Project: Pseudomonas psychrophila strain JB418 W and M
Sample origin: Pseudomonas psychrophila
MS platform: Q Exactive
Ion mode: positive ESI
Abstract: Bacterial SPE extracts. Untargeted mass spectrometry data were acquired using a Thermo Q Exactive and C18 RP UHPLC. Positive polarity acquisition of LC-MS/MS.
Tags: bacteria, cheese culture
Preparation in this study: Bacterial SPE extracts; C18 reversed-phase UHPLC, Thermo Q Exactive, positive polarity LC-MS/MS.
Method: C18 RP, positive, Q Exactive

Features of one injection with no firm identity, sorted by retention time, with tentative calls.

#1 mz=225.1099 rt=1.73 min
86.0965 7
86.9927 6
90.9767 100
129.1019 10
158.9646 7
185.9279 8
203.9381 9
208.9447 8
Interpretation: Best ion formula, uncertain: C10H18NaO4+. Some main peaks are unassigned, so the spectrum may be mixed.

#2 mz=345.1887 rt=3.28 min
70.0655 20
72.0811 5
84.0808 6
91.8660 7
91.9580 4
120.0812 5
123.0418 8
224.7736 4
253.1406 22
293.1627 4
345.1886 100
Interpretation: Low-mass fragments fit 120.0812 C8H10N+, 84.0808 C5H10N+, 72.0811 C4H10N+, 70.0655 C4H8N+.

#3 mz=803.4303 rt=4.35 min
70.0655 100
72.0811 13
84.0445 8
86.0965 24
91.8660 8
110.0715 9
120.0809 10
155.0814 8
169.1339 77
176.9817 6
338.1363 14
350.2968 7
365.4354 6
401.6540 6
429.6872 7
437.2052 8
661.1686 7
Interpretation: Low-mass fragments fit 169.1339 C9H17N2O+, 155.0814 C7H11N2O2+, 120.0809 C8H10N+, 110.0715 C5H8N3+, 86.0965 C5H12N+, 84.0445 C4H6NO+, 72.0811 C4H10N+, 70.0655 C4H8N+.
